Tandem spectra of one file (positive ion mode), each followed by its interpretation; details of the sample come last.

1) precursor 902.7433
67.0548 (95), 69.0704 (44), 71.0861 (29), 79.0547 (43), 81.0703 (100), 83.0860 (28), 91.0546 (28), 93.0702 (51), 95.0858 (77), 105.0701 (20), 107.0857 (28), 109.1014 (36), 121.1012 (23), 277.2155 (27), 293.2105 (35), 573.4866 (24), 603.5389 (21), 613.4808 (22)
Low-mass fragments fit 121.1012 C9H13+, 109.1014 C8H13+, 107.0857 C8H11+, 105.0701 C8H9+, 95.0858 C7H11+, 93.0702 C7H9+, 91.0546 C7H7+, 83.0860 C6H11+, 81.0703 C6H9+, 79.0547 C6H7+, 71.0861 C5H11+, 69.0704 C5H9+, 67.0548 C5H7+. Retention 5.0 min.

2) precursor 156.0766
55.0549 (45, C4H7+), 56.0502 (50, C3H6N+), 67.0548 (73, C5H7+ (loss of CH3N3O2)), 69.0453 (100, C3H5N2+ (loss of C3H5NO2)), 69.0704 (64, C5H9+ (loss of CHN3O2)), 70.0657 (66, C4H8N+ (loss of C2H2N2O2)), 72.0449 (57, C3H6NO+ (loss of C3H4N2O)), 95.0607 (48, C5H7N2+ (loss of CH3NO2)), 95.0858 (66), 97.0651 (49), 98.0478 (91), 109.1014 (48), 110.0715 (90, C5H8N3+ (loss of CH2O2)), 112.0870 (85, C5H10N3+ (loss of CO2)), 114.0664 (65, C4H8N3O+ (loss of C2H2O)), 114.1027 (58), 139.0743 (72, C6H9N3O+•), 154.0973 (48)
Ion C6H10N3O2+, likely [M+H]+ of C6H9N3O2; structure open. Estimated probability 0.75. Retention 5.0 min.

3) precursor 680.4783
57.0706 (65, C4H9+), 81.0706 (11, C6H9+), 147.1166 (9, C11H15+), 184.0733 (24), 251.0460 (16), 327.0773 (100), 328.0804 (17), 383.1398 (47, C22H24O4P+), 439.2021 (82), 440.2065 (22), 495.2651 (69, C30H40O4P+), 496.2691 (20), 551.3292 (22, C34H48O4P+), 552.3312 (9), 607.3915 (43, C38H56O4P+ (loss of C4H11N)), 608.3940 (20), 663.4539 (29, C42H64O4P+ (loss of NH3)), 664.4525 (13, C41H63NO4P+ (loss of CH4))
Best ion formula, uncertain: C42H67NO4P+. Estimated probability 0.85. Retention 5.0 min.

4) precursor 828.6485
67.0548 (17, C5H7+), 69.0704 (14, C5H9+), 79.0547 (15, C6H7+), 81.0703 (45, C6H9+), 86.0968 (41, C5H12N+), 91.0546 (11, C7H7+), 93.0702 (21, C7H9+), 95.0858 (31, C7H11+), 105.0701 (14, C8H9+), 107.0857 (19, C8H11+), 109.1014 (20, C8H13+), 119.0856 (12, C9H11+), 121.1012 (14, C9H13+), 124.9998 (23, C2H6O4P+), 135.1167 (10, C10H15+), 154.0624 (8, C4H13NO3P+), 184.0732 (100), 197.0807 (69, C10H13O4+)
Ion C47H91NO8P+, likely [M+H]+ of C47H90NO8P; structure open. Class: Glycerophospholipids. This scan alone may not settle the call. Estimated probability 0.86. Retention 5.0 min.

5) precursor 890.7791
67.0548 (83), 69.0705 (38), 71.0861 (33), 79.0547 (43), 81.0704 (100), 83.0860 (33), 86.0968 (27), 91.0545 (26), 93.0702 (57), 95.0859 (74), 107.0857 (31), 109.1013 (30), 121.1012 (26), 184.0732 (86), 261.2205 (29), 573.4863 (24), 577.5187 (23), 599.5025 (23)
Low-mass fragments fit 121.1012 C9H13+, 109.1013 C8H13+, 107.0857 C8H11+, 95.0859 C7H11+, 93.0702 C7H9+, 91.0545 C7H7+, 86.0968 C5H12N+, 83.0860 C6H11+, 81.0704 C6H9+, 79.0547 C6H7+, 71.0861 C5H11+, 69.0705 C5H9+, 67.0548 C5H7+. Retention 5.0 min.

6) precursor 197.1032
55.0549 (16, C4H7+), 67.0548 (25, C5H7+), 69.0704 (23, C5H9+), 70.0656 (18, C4H8N+), 74.0969 (14), 79.0547 (17, C6H7+), 81.0703 (31, C6H9+), 83.0860 (14, C6H11+), 91.0546 (100), 93.0702 (20), 95.0858 (30), 110.0715 (22, C5H8N3+ (loss of C3H5NO2)), 113.0824 (57, C4H9N4+ (loss of C4H4O2)), 137.0820 (36, C6H9N4+ (loss of C2H4O2)), 151.0978 (17, C7H11N4+ (loss of CH2O2)), 155.0927 (34, C6H11N4O+ (loss of C2H2O)), 179.0928 (39, C8H11N4O+ (loss of H2O)), 197.1034 (21, C8H13N4O2+ (precursor))
Ion C8H13N4O2+, likely [M+H]+ of C8H12N4O2; structure open. This scan alone may not settle the call. Estimated probability 0.84. Retention 4.9 min.

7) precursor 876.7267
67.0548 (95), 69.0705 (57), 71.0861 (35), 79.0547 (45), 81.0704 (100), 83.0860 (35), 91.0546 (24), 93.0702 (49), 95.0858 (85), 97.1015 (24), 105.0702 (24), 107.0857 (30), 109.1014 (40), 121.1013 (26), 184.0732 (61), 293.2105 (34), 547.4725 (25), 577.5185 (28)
Low-mass fragments fit 121.1013 C9H13+, 109.1014 C8H13+, 107.0857 C8H11+, 105.0702 C8H9+, 97.1015 C7H13+, 95.0858 C7H11+, 93.0702 C7H9+, 91.0546 C7H7+, 83.0860 C6H11+, 81.0704 C6H9+, 79.0547 C6H7+, 71.0861 C5H11+, 69.0705 C5H9+, 67.0548 C5H7+. Retention 5.0 min.

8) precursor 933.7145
67.0548 (77, C5H7+), 69.0704 (37, C5H9+), 71.0861 (27, C5H11+), 79.0547 (38, C6H7+), 81.0703 (81, C6H9+), 83.0860 (28, C6H11+), 91.0546 (23, C7H7+), 93.0702 (43, C7H9+), 95.0858 (64, C7H11+), 107.0857 (24, C8H11+), 109.1013 (30, C8H13+), 121.1011 (20, C9H13+), 184.0731 (18), 277.2155 (20, C16H30NaO2+), 293.2104 (60, C16H30NaO3+), 605.5506 (26), 615.4953 (18, C37H68NaO5+), 933.7133 (100)
Best ion formula, uncertain: C57H98NaO8+. Retention 5.0 min.

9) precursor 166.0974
56.0502 (10, C3H6N+), 81.0452 (13, C4H5N2+ (loss of C4H7NO)), 83.0244 (16, C3H3N2O+ (loss of C5H9N)), 83.0608 (26, C4H7N2+ (loss of C4H5NO)), 95.0607 (6, C5H7N2+ (loss of C3H5NO)), 97.0764 (8, C5H9N2+ (loss of C3H3NO)), 107.0605 (12, C6H7N2+ (loss of C2H5NO)), 109.0762 (8, C6H9N2+ (loss of C2H3NO)), 120.0809 (8), 122.0713 (24, C6H8N3+ (loss of C2H4O)), 123.0791 (9), 123.0917 (7, C7H11N2+ (loss of HNCO)), 124.0506 (9, C5H6N3O+ (loss of C3H6)), 124.0870 (84, C6H10N3+ (loss of C2H2O)), 125.0822 (100), 148.0866 (11, C8H10N3+ (loss of H2O)), 150.1026 (6), 166.0972 (21, C8H12N3O+ (precursor))
Best ion formula, uncertain: C8H12N3O+. Estimated probability 0.54. Retention 5.0 min.

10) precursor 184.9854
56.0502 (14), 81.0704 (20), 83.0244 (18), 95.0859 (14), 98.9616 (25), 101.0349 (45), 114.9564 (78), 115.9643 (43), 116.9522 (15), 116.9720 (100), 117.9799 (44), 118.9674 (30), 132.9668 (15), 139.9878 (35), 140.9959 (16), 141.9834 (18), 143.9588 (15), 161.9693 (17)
Likely inorganic or metal-containing ion. This scan alone may not settle the call. Estimated probability 0.78. Retention 5.0 min.

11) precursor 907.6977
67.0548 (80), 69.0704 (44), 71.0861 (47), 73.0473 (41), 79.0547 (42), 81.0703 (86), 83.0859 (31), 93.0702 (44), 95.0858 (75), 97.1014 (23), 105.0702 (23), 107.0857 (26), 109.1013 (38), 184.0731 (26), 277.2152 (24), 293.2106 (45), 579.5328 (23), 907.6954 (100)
Low-mass fragments fit 109.1013 C8H13+, 107.0857 C8H11+, 105.0702 C8H9+, 97.1014 C7H13+, 95.0858 C7H11+, 93.0702 C7H9+, 83.0859 C6H11+, 81.0703 C6H9+, 79.0547 C6H7+, 71.0861 C5H11+, 69.0704 C5H9+, 67.0548 C5H7+. Retention 5.0 min.

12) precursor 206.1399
56.0502 (70, C3H6N+), 73.0654 (66), 81.0452 (56, C4H5N2+), 81.0703 (55, C6H9+), 83.0609 (77, C4H7N2+), 95.0607 (81, C5H7N2+), 110.0716 (58, C5H8N3+ (loss of C5H8N2)), 112.0872 (50, C5H10N3+ (loss of C5H6N2)), 115.9642 (57), 122.0713 (81, C6H8N3+ (loss of C4H8N2)), 124.0872 (89, C6H10N3+ (loss of C4H6N2)), 136.0868 (58, C7H10N3+ (loss of C3H6N2)), 137.0820 (99, C6H9N4+ (loss of C4H7N)), 148.0867 (84, C8H10N3+ (loss of C2H6N2)), 163.0976 (86, C8H11N4+ (loss of C2H5N)), 164.0926 (90, C7H10N5+ (loss of C3H6)), 165.1135 (100, C8H13N4+ (loss of C2H3N)), 206.1395 (82, C10H16N5+ (precursor))
Best ion formula, uncertain: C10H16N5+. Estimated probability 0.68. Retention 5.1 min.

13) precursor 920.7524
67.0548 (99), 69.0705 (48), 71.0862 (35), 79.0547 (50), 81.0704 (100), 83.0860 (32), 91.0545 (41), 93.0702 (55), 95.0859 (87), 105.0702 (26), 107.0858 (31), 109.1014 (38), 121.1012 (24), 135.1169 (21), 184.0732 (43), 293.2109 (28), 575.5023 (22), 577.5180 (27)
Low-mass fragments fit 135.1169 C10H15+, 121.1012 C9H13+, 109.1014 C8H13+, 107.0858 C8H11+, 105.0702 C8H9+, 95.0859 C7H11+, 93.0702 C7H9+, 91.0545 C7H7+, 83.0860 C6H11+, 81.0704 C6H9+, 79.0547 C6H7+, 71.0862 C5H11+, 69.0705 C5H9+, 67.0548 C5H7+. Retention 4.9 min.

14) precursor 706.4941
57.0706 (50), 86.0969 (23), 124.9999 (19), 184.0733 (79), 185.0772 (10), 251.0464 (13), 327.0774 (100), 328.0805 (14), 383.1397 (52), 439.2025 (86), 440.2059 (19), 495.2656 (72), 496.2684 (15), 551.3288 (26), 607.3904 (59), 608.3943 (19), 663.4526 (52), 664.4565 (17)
Low-mass fragments fit 86.0969 C5H12N+, 57.0706 C4H9+. Retention 5.0 min.

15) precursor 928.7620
67.0548 (93, C5H7+), 69.0704 (41, C5H9+), 71.0861 (31, C5H11+), 79.0547 (49, C6H7+), 81.0704 (100, C6H9+), 83.0860 (27, C6H11+), 91.0546 (39, C7H7+), 93.0702 (58, C7H9+), 95.0859 (74, C7H11+), 97.1015 (21, C7H13+), 105.0701 (28, C8H9+), 107.0858 (31, C8H11+), 109.1013 (39, C8H13+), 121.1013 (22, C9H13+), 133.1012 (21, C10H13+), 277.2157 (34, C18H29O2+), 599.5042 (25, C39H67O4+), 613.4813 (46, C39H65O5+)
Best ion formula, uncertain: C57H102NO8+. Retention 4.9 min.

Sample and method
Organism or sample type: Mus musculus
Acquired on: Q Exactive
Latitude and longitude as deposited: 35.19 N, 97.44 W
Method: C8 column, positive mode, Q Exactive
Extract: methanol-water (1:1)
Treatment: carnitine
Material: heart slices
Study: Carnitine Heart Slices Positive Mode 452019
